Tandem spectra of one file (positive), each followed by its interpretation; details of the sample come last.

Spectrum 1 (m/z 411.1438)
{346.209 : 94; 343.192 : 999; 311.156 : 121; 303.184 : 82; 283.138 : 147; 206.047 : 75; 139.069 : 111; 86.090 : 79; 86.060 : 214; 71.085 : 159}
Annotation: Small ions: 86.060 C4H8NO+, 71.085 C5H11+. tR 717 s.

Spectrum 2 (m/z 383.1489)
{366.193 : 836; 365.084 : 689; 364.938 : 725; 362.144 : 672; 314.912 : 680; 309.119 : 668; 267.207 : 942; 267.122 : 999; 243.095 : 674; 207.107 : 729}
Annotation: Best ion formula, uncertain: C22H23O6+. Some main peaks are unassigned, so the spectrum may be mixed. tR 810 s.

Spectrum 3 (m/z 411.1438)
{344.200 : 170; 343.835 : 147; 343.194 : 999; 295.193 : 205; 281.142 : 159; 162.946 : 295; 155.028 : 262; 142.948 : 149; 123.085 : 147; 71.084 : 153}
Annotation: Small ions: 71.084 C5H11+. tR 836 s.

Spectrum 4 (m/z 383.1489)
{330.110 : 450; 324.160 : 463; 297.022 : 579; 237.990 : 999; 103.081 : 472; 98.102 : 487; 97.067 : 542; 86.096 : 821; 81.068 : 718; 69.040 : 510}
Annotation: Small ions: 86.096 C5H12N+. Often a marker: 86.096 (leucine or isoleucine immonium); isomers are possible. tR 890 s.

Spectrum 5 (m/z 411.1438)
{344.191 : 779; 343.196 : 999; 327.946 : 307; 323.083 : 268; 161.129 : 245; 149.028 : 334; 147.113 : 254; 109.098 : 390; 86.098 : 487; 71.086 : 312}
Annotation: Small ions: 71.086 C5H11+. tR 900 s.

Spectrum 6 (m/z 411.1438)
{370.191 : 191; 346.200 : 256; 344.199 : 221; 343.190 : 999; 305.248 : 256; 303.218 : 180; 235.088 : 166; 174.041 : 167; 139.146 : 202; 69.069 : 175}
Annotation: Small ions: 69.069 C5H9+. tR 956 s.

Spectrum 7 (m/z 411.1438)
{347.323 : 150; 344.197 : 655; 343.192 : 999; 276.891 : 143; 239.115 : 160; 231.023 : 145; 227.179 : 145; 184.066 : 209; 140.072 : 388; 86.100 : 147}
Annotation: No annotation. tR 1033 s.

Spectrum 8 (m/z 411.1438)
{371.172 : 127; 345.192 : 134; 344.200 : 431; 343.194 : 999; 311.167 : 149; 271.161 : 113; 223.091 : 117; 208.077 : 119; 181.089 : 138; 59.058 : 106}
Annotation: No confident match or formula. tR 1167 s.

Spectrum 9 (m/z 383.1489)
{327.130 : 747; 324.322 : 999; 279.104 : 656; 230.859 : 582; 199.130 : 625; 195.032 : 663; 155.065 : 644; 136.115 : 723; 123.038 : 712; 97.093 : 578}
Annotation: Best ion formula, uncertain: C22H23O6+. Some main peaks are unassigned, so the spectrum may be mixed. tR 1228 s.

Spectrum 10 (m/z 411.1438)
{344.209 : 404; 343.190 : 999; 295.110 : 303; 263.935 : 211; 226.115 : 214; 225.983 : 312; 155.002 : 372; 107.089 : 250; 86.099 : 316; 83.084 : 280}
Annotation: Best ion formula, uncertain: C23H23O7+. This scan alone may not settle the call. Some main peaks are unassigned, so the spectrum may be mixed. tR 1237 s.

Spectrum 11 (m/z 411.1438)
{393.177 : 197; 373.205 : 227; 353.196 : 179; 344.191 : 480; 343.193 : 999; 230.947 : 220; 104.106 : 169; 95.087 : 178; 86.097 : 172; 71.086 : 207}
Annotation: Small ions: 86.097 C5H12N+, 71.086 C5H11+. Often a marker: 86.097 (leucine or isoleucine immonium); isomers are possible. tR 1308 s.

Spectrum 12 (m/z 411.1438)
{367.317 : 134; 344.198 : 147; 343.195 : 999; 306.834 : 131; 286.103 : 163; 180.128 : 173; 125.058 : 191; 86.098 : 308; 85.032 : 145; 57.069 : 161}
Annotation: Small ions: 57.069 C4H9+. tR 1382 s.

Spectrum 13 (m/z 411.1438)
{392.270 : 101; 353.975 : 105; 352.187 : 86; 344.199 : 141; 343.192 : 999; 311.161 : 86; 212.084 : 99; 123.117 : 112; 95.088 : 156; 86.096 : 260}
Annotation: Small ions: 123.117 C9H15+, 86.096 C5H12N+. Often a marker: 86.096 (leucine or isoleucine immonium); isomers are possible. tR 1413 s.

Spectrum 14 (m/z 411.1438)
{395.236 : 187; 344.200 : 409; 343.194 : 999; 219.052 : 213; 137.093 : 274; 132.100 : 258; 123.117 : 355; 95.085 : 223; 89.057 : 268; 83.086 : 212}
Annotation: Small ions: 123.117 C9H15+, 95.085 C7H11+, 83.086 C6H11+. tR 1455 s.

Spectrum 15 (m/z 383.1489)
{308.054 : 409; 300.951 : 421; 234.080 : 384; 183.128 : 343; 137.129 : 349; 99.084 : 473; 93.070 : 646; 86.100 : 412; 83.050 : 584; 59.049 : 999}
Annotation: Best ion formula, uncertain: C22H23O6+. Some main peaks are unassigned, so the spectrum may be mixed. tR 1482 s.

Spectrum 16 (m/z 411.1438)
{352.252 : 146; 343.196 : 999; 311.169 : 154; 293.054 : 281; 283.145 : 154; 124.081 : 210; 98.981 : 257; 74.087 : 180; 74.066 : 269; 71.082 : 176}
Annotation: No annotation. tR 1547 s.

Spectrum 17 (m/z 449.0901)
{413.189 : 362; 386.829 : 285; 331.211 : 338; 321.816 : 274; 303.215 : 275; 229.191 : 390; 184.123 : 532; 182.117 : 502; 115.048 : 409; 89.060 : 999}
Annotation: Small ions: 89.060 C4H9O2+. Often a marker: 89.060 (polyethylene glycol unit); isomers are possible. tR 1623 s.

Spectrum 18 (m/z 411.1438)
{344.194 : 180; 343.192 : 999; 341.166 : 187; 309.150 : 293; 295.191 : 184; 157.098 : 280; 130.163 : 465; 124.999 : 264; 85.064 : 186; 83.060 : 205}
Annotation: Small ions: 83.060 C4H7N2+. tR 1642 s.

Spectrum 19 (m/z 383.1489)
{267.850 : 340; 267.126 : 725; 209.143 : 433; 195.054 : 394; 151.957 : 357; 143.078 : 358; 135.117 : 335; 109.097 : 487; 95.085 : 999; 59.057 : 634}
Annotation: Small ions: 135.117 C10H15+, 95.085 C7H11+. tR 1728 s.

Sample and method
Species: Homo sapiens
Acquired on: 6520 Quadrupole Time-of-Flight LC/MS
Study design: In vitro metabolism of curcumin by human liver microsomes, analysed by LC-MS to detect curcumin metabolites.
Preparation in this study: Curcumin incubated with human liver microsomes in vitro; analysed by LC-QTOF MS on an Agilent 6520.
Material: human liver microsomes
Setting: in vitro incubation
Treatment: curcumin
Title: curcumin metabolite by human liver microsomes in vitro
Accession: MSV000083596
